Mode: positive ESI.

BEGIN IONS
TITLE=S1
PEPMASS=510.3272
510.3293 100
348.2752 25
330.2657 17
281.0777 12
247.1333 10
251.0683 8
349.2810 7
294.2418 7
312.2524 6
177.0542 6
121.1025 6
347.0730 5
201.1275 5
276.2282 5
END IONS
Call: Ion formula probably C24H48NO10+. tR 2.2 min.

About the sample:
Organism or sample type: Citrus sinensis
Acquired on: maXis 4G
Preparation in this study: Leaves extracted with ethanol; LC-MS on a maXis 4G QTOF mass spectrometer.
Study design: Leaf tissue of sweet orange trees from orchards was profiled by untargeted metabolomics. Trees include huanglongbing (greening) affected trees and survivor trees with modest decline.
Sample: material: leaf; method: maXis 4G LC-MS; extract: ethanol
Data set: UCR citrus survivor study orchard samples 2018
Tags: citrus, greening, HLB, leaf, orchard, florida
